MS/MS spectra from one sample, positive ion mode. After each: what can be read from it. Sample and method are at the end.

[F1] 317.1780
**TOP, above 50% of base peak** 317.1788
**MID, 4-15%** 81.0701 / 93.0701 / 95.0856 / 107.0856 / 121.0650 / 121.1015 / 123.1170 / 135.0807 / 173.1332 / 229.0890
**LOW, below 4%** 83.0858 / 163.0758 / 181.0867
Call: Best ion formula, uncertain: C16H29O4S+. This ion alone may not settle the call. It comes off at 4.4 min.
Peak assignments: 81.0701 C6H9+; 83.0858 C6H11+; 93.0701 C7H9+; 95.0856 C7H11+; 107.0856 C8H11+; 121.0650 C8H9O+; 121.1015 C9H13+; 123.1170 C9H15+; 135.0807 C9H11O+; 163.0758 C10H11O2+; 173.1332 C13H17+; 181.0867 C10H13O3+; 229.0890 C11H17O3S+; 317.1788 precursor

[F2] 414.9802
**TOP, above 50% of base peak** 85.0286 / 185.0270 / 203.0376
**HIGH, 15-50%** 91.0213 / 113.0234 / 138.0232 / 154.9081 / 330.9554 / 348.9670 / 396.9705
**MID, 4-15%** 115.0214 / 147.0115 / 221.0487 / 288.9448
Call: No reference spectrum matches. Ranked ion formulas (unconfirmed): C15H13O8P2S+ 0.55. If right, neutral C15H12O8P2S, [M+H]+. If C15H13O8P2S+: peaks explained: 396.9705 C15H11O7P2S+, 185.0270 C8H9O3S+, 115.0214 C5H7OS+, 113.0234 C5H5O3+, 91.0213 C3H7OS+, 85.0286 C4H5O2+. Losses from the precursor: H2O to 396.9705. It comes off at 4.4 min.

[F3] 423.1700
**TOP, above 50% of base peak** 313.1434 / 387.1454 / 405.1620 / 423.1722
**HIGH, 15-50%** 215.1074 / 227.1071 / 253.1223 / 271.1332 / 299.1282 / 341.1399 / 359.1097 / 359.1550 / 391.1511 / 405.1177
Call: Reads as metal adduct ion. It comes off at 4.4 min.

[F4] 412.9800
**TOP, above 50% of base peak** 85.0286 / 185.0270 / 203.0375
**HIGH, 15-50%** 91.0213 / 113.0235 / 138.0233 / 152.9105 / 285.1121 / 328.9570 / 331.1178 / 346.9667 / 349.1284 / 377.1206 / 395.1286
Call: Reads as metal adduct ion. It comes off at 4.5 min.

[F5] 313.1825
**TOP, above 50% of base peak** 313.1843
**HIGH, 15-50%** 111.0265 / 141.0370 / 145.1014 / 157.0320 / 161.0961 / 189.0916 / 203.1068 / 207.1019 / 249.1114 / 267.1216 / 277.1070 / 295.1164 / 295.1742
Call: Best ion formula, uncertain: C17H29O3S+. A better scan would help confirm this. It comes off at 4.5 min.
Peak assignments: 111.0265 C6H7S+; 141.0370 C7H9OS+; 157.0320 C7H9O2S+; 161.0961 C11H13O+; 207.1019 C12H15O3+; 313.1843 precursor

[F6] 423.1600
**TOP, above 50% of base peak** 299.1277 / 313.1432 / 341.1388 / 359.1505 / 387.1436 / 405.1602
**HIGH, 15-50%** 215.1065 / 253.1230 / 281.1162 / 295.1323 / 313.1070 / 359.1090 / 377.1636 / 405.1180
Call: Probably not a sample metabolite as such: calcium adduct ion, CaC16H33NO7S+. A better scan would help confirm this. It comes off at 4.5 min.

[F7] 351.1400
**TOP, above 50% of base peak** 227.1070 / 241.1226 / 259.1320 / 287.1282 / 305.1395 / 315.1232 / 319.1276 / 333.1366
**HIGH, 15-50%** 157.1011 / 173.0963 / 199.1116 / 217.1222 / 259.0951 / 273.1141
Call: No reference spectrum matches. No formula scored well. It comes off at 4.6 min.

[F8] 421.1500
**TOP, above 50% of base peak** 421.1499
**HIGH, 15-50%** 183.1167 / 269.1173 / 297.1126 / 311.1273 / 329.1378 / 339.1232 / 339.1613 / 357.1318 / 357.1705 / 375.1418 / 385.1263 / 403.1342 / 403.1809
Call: Ion formula C21H25O9+; adduct and structure open. It comes off at 4.6 min.
Peak assignments: 183.1167 C14H15+; 269.1173 C17H17O3+; 297.1126 C18H17O4+; 311.1273 C19H19O4+; 329.1378 C19H21O5+; 339.1232 C20H19O5+; 421.1499 precursor

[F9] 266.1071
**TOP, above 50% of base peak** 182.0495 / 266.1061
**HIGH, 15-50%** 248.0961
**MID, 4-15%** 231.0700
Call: Likely CSc1nc(NCC=C(C)CO)c2[nH]cnc2n1 (C11H15N5OS, [M+H]+). It comes off at 4.6 min.
Peak assignments: 182.0495 C6H8N5S+ (*Nc1nc(SC)nc2nc[nH]c12); 231.0700 C11H11N4S+; 248.0961 C11H14N5S+; 266.1061 precursor
Structure candidates for C11H15N5OS [M+H]+, most likely first: 0.80 CSc1nc(NCC=C(C)CO)c2[nH]cnc2n1; 0.20 something else

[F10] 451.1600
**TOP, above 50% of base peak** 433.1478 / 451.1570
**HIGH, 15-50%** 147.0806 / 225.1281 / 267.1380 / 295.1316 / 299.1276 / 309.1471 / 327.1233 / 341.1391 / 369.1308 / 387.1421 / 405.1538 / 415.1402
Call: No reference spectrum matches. No formula scored well. Losses from the precursor: 2 H2O to 415.1402, CH2O2 to 405.1538. It comes off at 4.7 min.

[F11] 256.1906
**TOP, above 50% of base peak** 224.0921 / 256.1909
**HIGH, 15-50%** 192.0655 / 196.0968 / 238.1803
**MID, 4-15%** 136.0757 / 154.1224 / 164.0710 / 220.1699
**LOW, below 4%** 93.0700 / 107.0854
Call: Ion formula C14H26NO3+; adduct and structure open. This ion alone may not settle the call. Much of the strong signal is not assigned to this ion. It comes off at 4.7 min.

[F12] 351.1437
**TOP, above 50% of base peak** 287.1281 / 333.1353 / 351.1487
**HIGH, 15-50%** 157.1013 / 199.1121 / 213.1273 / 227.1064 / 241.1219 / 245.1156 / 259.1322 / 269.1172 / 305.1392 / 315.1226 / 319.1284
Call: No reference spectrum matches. No formula scored well. Losses from the precursor: 2 H2O to 315.1226, CH2O2 to 305.1392, CH2O2 + H2O to 287.1281. It comes off at 4.7 min.

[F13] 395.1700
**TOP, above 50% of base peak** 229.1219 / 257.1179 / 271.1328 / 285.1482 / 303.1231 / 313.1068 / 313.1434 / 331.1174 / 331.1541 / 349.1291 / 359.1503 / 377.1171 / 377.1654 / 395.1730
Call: Ion C20H27O8+, likely [M+H]+ of C20H26O8; structure open. It comes off at 4.9 min.
Peak assignments: 229.1219 C15H17O2+; 257.1179 C16H17O3+; 271.1328 C17H19O3+; 285.1482 C18H21O3+; 303.1231 C17H19O5+; 313.1068 C18H17O5+; 313.1434 C19H21O4+; 331.1174 C18H19O6+; 331.1541 C19H23O5+; 349.1291 C18H21O7+; 359.1503 C20H23O6+; 395.1730 precursor

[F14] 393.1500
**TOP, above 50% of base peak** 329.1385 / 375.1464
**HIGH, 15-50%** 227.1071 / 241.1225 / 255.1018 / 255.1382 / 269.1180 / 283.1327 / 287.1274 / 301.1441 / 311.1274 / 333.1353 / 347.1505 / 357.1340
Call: Probably not a sample metabolite as such: calcium adduct ion, CaC15H31NO6S+. It comes off at 4.9 min.

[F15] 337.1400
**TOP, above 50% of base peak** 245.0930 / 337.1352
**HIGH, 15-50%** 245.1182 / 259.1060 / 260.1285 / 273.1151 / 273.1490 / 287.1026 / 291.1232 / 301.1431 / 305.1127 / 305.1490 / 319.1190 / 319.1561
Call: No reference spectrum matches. Ranked ion formulas (unconfirmed): C16H21N2O6+ 0.09. It comes off at 4.9 min.

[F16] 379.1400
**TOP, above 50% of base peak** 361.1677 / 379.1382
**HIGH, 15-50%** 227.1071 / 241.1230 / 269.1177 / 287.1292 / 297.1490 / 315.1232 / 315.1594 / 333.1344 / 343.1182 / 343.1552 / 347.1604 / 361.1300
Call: Ion formula C19H23O8+; adduct and structure open. It comes off at 4.9 min.
Peak assignments: 227.1071 C15H15O2+; 241.1230 C16H17O2+; 269.1177 C17H17O3+; 315.1232 C18H19O5+; 333.1344 C18H21O6+; 343.1182 C19H19O6+; 379.1382 precursor

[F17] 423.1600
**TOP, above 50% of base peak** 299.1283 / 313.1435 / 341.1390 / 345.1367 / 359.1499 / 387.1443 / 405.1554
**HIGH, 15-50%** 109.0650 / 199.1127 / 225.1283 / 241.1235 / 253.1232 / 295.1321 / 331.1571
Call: Probably not a sample metabolite as such: calcium adduct ion, CaC16H33NO7S+. A better scan would help confirm this. It comes off at 4.9 min.

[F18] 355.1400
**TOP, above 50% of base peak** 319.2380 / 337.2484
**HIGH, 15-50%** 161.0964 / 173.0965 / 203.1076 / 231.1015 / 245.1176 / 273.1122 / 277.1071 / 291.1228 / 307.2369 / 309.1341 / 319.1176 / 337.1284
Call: Ion C17H23O8+, likely [M+H]+ of C17H22O8; structure open. A better scan would help confirm this. It comes off at 4.9 min.
Peak assignments: 161.0964 C11H13O+; 173.0965 C12H13O+; 203.1076 C13H15O2+; 231.1015 C14H15O3+; 245.1176 C15H17O3+; 273.1122 C16H17O4+; 277.1071 C15H17O5+; 291.1228 C16H19O5+; 309.1341 C16H21O6+; 319.1176 C17H19O6+; 337.1284 C17H21O7+

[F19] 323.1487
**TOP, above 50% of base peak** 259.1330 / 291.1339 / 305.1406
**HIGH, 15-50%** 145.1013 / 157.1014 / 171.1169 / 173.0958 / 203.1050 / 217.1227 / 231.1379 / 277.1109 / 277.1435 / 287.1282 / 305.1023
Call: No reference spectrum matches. No formula scored well. Losses from the precursor: 2 H2O to 287.1282, CH2O2 to 277.1435, CH2O2 + H2O to 259.1330. Low-mass fragments fit 171.1169 C13H15+. It comes off at 5.0 min.

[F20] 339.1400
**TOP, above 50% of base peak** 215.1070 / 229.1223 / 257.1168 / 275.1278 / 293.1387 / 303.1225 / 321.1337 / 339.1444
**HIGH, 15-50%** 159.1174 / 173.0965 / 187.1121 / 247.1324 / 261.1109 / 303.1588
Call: Probably not a sample metabolite as such: calcium adduct ion, CaC17H28O2Cl+. It comes off at 5.0 min.

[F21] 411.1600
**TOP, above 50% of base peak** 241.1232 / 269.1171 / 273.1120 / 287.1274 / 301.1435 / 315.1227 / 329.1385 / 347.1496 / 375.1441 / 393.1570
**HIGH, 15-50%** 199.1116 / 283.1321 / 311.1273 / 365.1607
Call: Reads as metal adduct ion. It comes off at 5.0 min.

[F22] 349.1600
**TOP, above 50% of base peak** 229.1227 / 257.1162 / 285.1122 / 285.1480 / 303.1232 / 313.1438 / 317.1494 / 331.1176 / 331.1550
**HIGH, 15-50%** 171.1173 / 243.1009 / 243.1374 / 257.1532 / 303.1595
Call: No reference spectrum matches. No formula scored well. Low-mass fragments fit 171.1173 C13H15+. It comes off at 5.1 min.

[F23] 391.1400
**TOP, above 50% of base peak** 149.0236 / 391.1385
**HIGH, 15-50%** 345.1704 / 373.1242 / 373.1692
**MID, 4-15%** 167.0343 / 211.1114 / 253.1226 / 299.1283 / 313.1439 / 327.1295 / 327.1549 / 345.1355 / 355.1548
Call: Best ion formula, uncertain: C20H23O8+. This ion alone may not settle the call. It comes off at 5.1 min.
Peak assignments: 149.0236 C8H5O3+; 167.0343 C8H7O4+; 211.1114 C15H15O+; 253.1226 C17H17O2+; 299.1283 C18H19O4+; 313.1439 C19H21O4+; 391.1385 precursor

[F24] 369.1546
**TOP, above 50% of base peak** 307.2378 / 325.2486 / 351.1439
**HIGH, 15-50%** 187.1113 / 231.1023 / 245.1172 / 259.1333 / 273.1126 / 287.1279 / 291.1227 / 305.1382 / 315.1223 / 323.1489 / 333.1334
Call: Best ion formula, uncertain: C18H25O8+. It comes off at 5.1 min.
Peak assignments: 187.1113 C13H15O+; 231.1023 C14H15O3+; 245.1172 C15H17O3+; 259.1333 C16H19O3+; 273.1126 C16H17O4+; 287.1279 C17H19O4+; 291.1227 C16H19O5+; 305.1382 C17H21O5+; 315.1223 C18H19O5+; 323.1489 C17H23O6+; 333.1334 C18H21O6+; 351.1439 C18H23O7+

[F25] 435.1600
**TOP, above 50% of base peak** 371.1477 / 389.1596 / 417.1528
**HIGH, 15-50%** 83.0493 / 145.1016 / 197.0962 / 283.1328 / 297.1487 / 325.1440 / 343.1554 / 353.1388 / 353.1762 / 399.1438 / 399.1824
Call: Reads as metal adduct ion. It comes off at 5.2 min.

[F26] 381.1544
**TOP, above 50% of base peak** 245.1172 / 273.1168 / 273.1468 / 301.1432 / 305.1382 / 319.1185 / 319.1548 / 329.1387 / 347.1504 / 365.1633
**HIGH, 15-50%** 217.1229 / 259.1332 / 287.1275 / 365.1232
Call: Ion C19H25O8+, likely [M+H]+ of C19H24O8; structure open. It comes off at 5.2 min.
Peak assignments: 217.1229 C14H17O2+; 245.1172 C15H17O3+; 259.1332 C16H19O3+; 287.1275 C17H19O4+; 301.1432 C18H21O4+; 305.1382 C17H21O5+; 319.1185 C17H19O6+; 319.1548 C18H23O5+; 365.1232 C18H21O8+

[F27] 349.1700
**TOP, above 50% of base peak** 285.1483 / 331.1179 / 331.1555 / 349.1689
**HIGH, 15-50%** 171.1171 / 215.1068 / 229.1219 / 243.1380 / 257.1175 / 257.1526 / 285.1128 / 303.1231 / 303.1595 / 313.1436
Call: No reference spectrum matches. No formula scored well. Low-mass fragments fit 171.1171 C13H15+. It comes off at 5.2 min.

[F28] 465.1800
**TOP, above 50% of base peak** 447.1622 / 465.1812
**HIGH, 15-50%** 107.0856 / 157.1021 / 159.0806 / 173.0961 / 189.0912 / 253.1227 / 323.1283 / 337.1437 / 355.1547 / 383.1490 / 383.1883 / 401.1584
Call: Best ion formula, uncertain: C21H29N4O6S+. It comes off at 5.2 min.
Peak assignments: 107.0856 C8H11+; 159.0806 C11H11O+; 173.0961 C12H13O+; 189.0912 C12H13O2+; 337.1437 C13H25N2O6S+; 383.1490 C20H21N3O5+•; 383.1883 C18H29N3O4S+•; 401.1584 C20H23N3O6+•; 465.1812 precursor
Structure candidates for C21H28N4O6S [M+H]+, most likely first: 0.19 COC(=O)CCCC=CCC1C(O)CC(O)C1c1cn(-c2ccc(S(N)(=O)=O)cc2)nn1; 0.81 something else

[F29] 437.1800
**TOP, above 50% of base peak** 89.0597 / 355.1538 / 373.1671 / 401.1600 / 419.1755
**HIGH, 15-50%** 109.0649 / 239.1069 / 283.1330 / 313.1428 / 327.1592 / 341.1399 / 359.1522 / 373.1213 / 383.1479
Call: Ion C22H29O9+, likely [M+H]+ of C22H28O9; structure open. It comes off at 5.3 min.
Peak assignments: 89.0597 C4H9O2+; 109.0649 C7H9O+; 239.1069 C16H15O2+; 283.1330 C18H19O3+; 313.1428 C19H21O4+; 327.1592 C20H23O4+; 341.1399 C20H21O5+; 355.1538 C21H23O5+; 383.1479 C22H23O6+; 401.1600 C22H25O7+

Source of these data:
Source given for the study: environmental samples
Acquired on: Q Exactive
Extract: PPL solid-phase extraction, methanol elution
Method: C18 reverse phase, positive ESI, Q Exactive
Material: seawater dissolved organic matter
Latitude and longitude as deposited: 34.85 N, 121.54 W
Project: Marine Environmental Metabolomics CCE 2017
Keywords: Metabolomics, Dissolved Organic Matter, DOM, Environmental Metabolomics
